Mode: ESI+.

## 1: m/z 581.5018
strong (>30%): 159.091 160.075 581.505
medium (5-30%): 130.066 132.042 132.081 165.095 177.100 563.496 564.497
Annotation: Small ions: 159.091 C10H11N2+. Elutes at 9.4 min.

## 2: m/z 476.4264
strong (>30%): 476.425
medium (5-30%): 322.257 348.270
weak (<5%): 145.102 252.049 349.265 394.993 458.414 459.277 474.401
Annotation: Neutral losses: H2O to 458.414. Elutes at 11.8 min.

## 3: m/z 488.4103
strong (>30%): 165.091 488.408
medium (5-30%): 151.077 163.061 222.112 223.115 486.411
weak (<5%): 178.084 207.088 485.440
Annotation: Best ion formula, uncertain: C31H54NO3+. Confidence 0.58. Elutes at 11.8 min.
Structure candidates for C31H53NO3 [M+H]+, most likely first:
  0.09 CNC(=O)Oc1c(C)c(C)c2c(c1C)CCC(C)(CCCC(C)CCCC(C)CCCC(C)C)O2
  0.07 Cc1c(C)c2c(c(C)c1OC(=O)CN)CCC(C)(CCCC(C)CCCC(C)CCCC(C)C)O2
  0.03 CC(=O)NOc1c(C)c(C)c2c(c1C)CCC(C)(CCCC(C)CCCC(C)CCCC(C)C)O2
  0.81 something else
Peak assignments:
  165.091 C10H13O2+
  207.088 C11H13NO3+•
  222.112 C12H16NO3+
  488.408 C31H54NO3+ precursor

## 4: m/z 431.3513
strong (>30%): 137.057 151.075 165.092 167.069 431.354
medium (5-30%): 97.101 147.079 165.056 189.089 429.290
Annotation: Small ions: 151.075 C9H11O2+, 97.101 C7H13+. Elutes at 11.9 min.

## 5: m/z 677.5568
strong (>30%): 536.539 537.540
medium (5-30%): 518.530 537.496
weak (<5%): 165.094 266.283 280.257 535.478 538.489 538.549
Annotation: Probably PE-Cer 35:0;O2, C37H77N2O6P, as [M+H]+. Confidence 0.88. Elutes at 12.0 min.
Peak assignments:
  536.539 C35H70NO2+
  537.496 C33H65N2O3+

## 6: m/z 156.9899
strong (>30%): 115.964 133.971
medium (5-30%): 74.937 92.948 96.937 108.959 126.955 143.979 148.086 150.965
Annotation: Reads as inorganic or metal-containing ion. Confidence 0.80. Elutes at 12.6 min.

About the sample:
Organism: Homo sapiens
Mass spectrometer: maXis
Run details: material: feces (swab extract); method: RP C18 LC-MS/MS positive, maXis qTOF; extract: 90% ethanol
Project: AMG 500 antibiotics 09222016
Keywords: Fecal, American Gut, antibiotic
